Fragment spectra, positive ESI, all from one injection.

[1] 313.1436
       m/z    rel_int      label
   109.103          6
   123.044          5  C7H7O2+
   123.080          6  C8H11O+
   130.100          4
   155.107          5 C9H15O2+
   189.112          7
   197.058          6
   199.073          6
   205.063          5
   213.051          7
   225.057         12
   227.067          5
   241.078          5
   242.097          5
   295.133        100 C19H19O3+ (H2O lost)
   295.230          9
   296.137         28
   313.142         23 C19H21O4+ (precursor)
Call: C19H21O4+; most likely C19H20O4 as [M+H]+. No structure assigned. RT = 243 s

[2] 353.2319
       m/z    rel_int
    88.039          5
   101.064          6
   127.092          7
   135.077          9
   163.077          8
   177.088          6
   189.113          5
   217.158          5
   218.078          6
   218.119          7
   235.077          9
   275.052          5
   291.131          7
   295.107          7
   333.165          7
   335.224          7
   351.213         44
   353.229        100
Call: By mass alone: 88.039 C3H6NO2+. RT = 243 s

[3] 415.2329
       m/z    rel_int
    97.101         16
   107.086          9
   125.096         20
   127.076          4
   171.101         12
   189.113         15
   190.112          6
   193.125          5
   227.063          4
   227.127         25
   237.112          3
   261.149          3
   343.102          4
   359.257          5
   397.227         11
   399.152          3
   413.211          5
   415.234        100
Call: Composition C21H35O8+; not identified further. This ion alone may not settle the call. RT = 247 s

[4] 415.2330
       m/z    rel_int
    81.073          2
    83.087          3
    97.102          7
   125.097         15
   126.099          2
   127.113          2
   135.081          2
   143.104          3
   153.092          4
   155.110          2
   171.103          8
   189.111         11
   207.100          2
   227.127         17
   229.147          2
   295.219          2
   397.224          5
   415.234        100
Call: Tentative composition C21H35O8+. This ion alone may not settle the call. RT = 248 s

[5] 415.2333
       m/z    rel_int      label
    83.087          8
    97.100         15   C7H13+
   107.086          5   C8H11+
   125.097         14  C8H13O+
   143.102          4
   151.112          3 C10H15O+
   171.104          4
   189.112         11 C9H17O4+
   227.101          3
   227.127         21 C12H19O4+
   228.131          7
   291.079          3
   349.749          3
   382.227          3
   397.218          5
   397.271          3
   413.216          3
   415.233        100 C21H35O8+ (precursor)
Call: Tentative composition C21H35O8+. A better scan would help confirm this. RT = 249 s

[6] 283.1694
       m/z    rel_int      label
   107.049        100   C7H7O+
   108.052         12
   121.066          3
   133.066          7
   147.082          5
   189.129         19
   190.131          4
   283.169         34 C19H23O2+ (precursor)
Call: Composition C19H23O2+; not identified further. A better scan would help confirm this. RT = 250 s

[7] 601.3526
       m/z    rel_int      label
   107.050         40   C7H7O+
   108.053          3
   133.064          4
   147.081          4 C10H11O+
   189.128         17 C13H17O+
   190.129          2
   283.169        100 C19H23O2+
   284.173         24
   285.176          4
Call: Tentative composition C38H49O6+. RT = 250 s

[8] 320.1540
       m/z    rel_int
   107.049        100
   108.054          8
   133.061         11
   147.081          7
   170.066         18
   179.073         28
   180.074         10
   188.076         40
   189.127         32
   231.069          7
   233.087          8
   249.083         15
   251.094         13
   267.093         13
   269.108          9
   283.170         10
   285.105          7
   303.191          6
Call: By mass alone: 107.049 C7H7O+. RT = 252 s

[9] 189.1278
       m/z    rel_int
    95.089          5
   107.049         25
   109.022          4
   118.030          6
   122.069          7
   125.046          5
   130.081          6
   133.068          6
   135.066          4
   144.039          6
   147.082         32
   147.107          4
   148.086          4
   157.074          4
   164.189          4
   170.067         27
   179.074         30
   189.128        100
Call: Tentative composition C13H17O+. May be an in-source fragment. RT = 252 s

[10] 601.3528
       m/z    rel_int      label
   107.049         33   C7H7O+
   108.052          4
   133.063          4
   147.080          4
   189.127         16 C13H17O+
   190.130          2
   283.169        100 C19H23O2+
   284.172         19
Call: Tentative composition C38H49O6+. RT = 252 s

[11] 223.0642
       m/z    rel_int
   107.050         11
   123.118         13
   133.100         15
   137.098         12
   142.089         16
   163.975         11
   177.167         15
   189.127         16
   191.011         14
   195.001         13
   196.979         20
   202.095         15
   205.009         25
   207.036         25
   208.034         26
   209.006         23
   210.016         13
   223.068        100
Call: Likely siloxane background ion. A better scan would help confirm this. RT = 253 s

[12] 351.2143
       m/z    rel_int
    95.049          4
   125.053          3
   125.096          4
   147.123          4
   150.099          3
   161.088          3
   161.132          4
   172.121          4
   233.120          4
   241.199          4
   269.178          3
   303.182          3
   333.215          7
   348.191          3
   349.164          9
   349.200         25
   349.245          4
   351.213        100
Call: Tentative composition C18H32NaO5+. A better scan would help confirm this. RT = 255 s

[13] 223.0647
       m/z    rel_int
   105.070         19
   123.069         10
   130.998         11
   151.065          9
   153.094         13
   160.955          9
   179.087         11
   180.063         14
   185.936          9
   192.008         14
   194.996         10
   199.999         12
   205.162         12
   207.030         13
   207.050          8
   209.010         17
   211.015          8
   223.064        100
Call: Likely siloxane background ion. A better scan would help confirm this. RT = 255 s

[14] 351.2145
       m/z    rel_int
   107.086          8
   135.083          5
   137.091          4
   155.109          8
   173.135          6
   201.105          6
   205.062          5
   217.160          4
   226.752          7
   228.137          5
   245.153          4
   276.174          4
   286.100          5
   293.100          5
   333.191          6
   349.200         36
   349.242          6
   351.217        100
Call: By mass alone: 107.086 C8H11+. RT = 256 s

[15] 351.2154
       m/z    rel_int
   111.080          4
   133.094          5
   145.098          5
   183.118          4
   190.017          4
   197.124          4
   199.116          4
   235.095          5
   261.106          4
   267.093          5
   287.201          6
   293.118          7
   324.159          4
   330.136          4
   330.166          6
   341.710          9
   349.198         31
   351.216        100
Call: Tentative composition C20H31O5+. A better scan would help confirm this. RT = 257 s

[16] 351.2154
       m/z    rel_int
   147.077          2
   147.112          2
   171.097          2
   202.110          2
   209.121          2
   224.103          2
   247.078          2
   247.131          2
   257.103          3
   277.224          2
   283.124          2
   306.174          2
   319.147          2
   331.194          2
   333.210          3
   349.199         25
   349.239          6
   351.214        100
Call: By mass alone: 147.112 C6H15N2O2+, 147.077 C5H11N2O3+. RT = 258 s

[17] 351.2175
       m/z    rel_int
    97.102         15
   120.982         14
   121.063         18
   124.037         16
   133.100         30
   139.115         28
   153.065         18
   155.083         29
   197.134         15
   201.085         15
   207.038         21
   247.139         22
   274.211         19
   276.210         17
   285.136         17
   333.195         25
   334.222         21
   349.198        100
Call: By mass alone: 133.100 C10H13+, 97.102 C7H13+. RT = 259 s

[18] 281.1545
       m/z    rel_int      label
   107.048          4   C7H7O+
   133.073          4
   153.071          4
   155.082          5
   165.070          6   C13H9+
   183.082         12
   197.061         23
   199.076         16 C13H11O2+ (C6H10 lost)
   202.084          4
   211.075         62 C14H11O2+ (C5H10 lost)
   213.089          4
   221.096          7 C16H13O+ (C3H8O lost)
   225.091         33 C15H13O2+ (C4H8 lost)
   226.092          8
   238.125          5
   239.109          8
   263.145          6
   281.154        100 C19H21O2+ (precursor)
Call: C19H21O2+; most likely C19H20O2 as [M+H]+. No structure assigned. A better scan would help confirm this. RT = 260 s.
Possible structures (probability): Oc1ccc2cc1Oc1ccc(cc1)CCCC=CCC2 as [M+H]+: 0.37; Acerogenin B, Oc1ccc2cc1Oc1ccc(cc1)CCCCC(O)CC2 as [M+H-H2O]+: 0.03; none of these: 0.60

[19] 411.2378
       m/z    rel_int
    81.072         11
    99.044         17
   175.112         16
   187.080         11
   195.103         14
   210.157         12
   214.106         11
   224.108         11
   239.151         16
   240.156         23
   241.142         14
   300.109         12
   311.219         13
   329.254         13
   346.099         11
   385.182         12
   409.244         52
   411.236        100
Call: Tentative composition C22H35O7+. A better scan would help confirm this. RT = 260 s

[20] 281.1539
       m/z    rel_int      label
   107.048          4   C7H7O+
   128.061          5
   133.065          6   C9H9O+
   165.068          8
   183.080          5 C13H11O+ (C6H10O lost)
   187.115          6
   193.066          4
   197.058         10 C13H9O2+ (C6H12 lost)
   198.067          6
   199.079         11
   207.077          6
   210.064          5
   211.075         70 C14H11O2+ (C5H10 lost)
   212.078          8
   225.091         22 C15H13O2+ (C4H8 lost)
   239.108         10
   263.144          6
   281.155        100 C19H21O2+ (precursor)
Call: C19H21O2+; most likely C19H20O2 as [M+H]+. No structure assigned. RT = 261 s

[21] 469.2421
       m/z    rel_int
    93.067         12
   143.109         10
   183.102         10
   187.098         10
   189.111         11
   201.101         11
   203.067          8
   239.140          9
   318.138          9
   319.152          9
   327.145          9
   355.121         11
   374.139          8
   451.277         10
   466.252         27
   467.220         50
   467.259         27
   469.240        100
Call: Tentative composition C23H34N4NaO5+. This ion alone may not settle the call. RT = 261 s

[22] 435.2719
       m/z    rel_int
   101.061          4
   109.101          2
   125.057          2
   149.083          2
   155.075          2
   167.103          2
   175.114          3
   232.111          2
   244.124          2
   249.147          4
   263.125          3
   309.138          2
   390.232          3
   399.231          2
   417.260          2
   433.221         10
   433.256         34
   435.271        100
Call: Tentative composition C23H40NaO6+. RT = 261 s

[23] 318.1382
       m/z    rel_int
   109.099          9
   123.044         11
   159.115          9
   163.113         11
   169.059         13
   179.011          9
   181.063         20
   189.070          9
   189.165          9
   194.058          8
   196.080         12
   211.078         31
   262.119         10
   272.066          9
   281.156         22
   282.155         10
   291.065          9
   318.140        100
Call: By mass alone: 123.044 C7H7O2+. RT = 264 s

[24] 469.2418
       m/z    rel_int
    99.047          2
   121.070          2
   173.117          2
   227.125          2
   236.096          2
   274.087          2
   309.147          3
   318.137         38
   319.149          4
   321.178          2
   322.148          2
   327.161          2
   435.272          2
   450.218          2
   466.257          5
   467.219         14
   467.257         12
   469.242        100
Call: Tentative composition C23H34N4NaO5+. This ion alone may not settle the call. RT = 264 s

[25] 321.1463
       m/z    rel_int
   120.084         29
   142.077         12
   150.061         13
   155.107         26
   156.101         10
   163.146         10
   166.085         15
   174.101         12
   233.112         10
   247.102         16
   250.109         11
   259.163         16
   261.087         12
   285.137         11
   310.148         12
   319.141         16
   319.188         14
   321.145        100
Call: Composition C19H22NaO3+; not identified further. This ion alone may not settle the call. RT = 265 s
